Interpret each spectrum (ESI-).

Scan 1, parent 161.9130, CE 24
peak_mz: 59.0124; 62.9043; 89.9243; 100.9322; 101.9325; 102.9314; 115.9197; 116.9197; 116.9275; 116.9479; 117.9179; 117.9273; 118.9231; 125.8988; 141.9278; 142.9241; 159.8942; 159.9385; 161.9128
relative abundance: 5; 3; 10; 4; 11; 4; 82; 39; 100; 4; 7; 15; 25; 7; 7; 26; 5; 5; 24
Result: Likely inorganic or metal-containing ion. Elutes at 4.9 min.

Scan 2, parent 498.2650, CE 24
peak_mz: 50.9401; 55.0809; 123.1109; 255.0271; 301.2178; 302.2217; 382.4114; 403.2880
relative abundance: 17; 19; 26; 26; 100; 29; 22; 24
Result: Tentatively the lipid LPE 20:5 (C25H42NO7P, [M-H]-). Elutes at 6.3 min.

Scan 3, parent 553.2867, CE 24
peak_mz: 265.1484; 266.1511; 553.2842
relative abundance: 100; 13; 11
ann: C12H25O4S-; -; precursor
Result: Best ion formula, uncertain: C24H50NaO8S2-. This ion alone may not settle the call. Elutes at 4.8 min.

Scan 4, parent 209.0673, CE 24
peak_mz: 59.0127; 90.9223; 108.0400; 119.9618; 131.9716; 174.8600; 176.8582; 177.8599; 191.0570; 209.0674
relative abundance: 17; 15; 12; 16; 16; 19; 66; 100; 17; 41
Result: Likely inorganic or metal-containing ion. The spectrum may be mixed. Elutes at 4.9 min.

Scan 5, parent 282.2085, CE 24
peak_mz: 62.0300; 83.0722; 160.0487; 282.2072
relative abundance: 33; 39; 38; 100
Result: Best ion formula, uncertain: C16H28NO3-. This scan alone may not settle the call. Elutes at 6.2 min.

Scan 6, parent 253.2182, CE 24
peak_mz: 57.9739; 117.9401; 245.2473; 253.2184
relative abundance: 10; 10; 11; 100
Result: Best ion formula, uncertain: C16H29O2-. Elutes at 5.5 min.

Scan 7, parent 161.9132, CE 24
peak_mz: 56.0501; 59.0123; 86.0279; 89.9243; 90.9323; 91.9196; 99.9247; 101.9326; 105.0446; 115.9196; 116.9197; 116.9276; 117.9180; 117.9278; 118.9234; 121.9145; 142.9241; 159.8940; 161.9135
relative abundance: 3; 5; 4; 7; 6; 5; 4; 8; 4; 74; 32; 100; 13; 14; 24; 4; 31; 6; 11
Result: Likely inorganic or metal-containing ion. The spectrum may be mixed. Elutes at 5.7 min.

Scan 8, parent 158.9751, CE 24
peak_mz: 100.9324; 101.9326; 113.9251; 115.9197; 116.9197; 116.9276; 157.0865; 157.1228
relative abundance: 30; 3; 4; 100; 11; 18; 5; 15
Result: Likely inorganic or metal-containing ion. Elutes at 5.1 min.

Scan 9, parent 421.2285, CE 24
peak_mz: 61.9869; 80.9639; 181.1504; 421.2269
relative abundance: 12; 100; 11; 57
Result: Best ion formula, uncertain: C20H37O7S-. Elutes at 5.9 min.

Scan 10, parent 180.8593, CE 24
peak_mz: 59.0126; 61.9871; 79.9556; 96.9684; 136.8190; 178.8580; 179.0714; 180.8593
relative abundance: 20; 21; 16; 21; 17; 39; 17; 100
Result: Likely inorganic or metal-containing ion. Elutes at 4.9 min.

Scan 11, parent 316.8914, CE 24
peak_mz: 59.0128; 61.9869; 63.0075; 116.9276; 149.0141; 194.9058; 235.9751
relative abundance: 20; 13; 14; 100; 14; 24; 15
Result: Likely inorganic or metal-containing ion. Elutes at 6.1 min.

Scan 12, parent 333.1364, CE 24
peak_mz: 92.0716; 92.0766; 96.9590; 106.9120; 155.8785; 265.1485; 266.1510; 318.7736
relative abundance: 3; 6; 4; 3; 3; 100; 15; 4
ann: -; -; -; -; -; C12H25O4S- loss of CHNaO2; -; -
Result: [M-H+HCOONa]- of C12H26O4S; probably Dodecyl sulfate, CCCCCCCCCCCCOS(=O)(=O)O or a near isomer. Likely class: Organic sulfuric acids and derivatives. This ion alone may not settle the call. Elutes at 4.8 min.

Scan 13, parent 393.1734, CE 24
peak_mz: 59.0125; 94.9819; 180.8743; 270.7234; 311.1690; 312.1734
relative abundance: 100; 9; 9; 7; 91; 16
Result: Formula candidates: C25H21N4O- 0.24. Elutes at 5.5 min.

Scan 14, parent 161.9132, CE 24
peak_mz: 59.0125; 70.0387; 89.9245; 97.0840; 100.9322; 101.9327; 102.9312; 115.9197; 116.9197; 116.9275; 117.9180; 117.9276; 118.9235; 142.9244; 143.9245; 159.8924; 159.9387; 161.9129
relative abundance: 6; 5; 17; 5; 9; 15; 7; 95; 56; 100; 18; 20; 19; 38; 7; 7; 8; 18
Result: Likely inorganic or metal-containing ion. The spectrum may be mixed. Elutes at 6.1 min.

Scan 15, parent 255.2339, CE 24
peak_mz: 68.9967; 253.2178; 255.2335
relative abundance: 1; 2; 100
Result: C16H31O2-; most likely C16H32O2 as [M-H]-. No structure assigned. Elutes at 4.7 min.

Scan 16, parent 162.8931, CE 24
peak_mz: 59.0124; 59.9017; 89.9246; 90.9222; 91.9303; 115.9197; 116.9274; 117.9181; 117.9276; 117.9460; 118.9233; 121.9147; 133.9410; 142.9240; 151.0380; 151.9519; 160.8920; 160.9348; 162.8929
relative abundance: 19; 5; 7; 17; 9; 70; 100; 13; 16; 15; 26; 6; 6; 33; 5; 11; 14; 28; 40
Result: Likely inorganic or metal-containing ion. The spectrum may be mixed. Elutes at 5.4 min.

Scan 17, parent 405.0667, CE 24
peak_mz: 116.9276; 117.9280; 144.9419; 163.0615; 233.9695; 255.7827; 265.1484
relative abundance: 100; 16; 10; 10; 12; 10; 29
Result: Likely inorganic or metal-containing ion. Elutes at 4.8 min.

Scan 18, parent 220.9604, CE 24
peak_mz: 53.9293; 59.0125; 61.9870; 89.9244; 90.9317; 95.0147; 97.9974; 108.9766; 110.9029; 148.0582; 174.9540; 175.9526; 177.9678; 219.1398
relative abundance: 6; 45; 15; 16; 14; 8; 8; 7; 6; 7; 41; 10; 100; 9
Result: Likely inorganic or metal-containing ion. Elutes at 5.5 min.

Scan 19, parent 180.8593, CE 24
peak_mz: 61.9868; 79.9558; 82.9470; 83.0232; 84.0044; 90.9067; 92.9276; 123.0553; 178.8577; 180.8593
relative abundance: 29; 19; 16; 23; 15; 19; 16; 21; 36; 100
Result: Likely inorganic or metal-containing ion. Elutes at 5.6 min.

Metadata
Organism or sample type: Homo sapiens
Mass spectrometer: Thermo Q Exactive Orbitrap
Run details: strain: mobilized peripheral blood CD34+ cells; material: cultured cells; group: mPB-CD34+; chromatography: Reversed phase; ACQUITY UPLC HSS T3 (150 x 2.1mm,1.8um)
Dataset: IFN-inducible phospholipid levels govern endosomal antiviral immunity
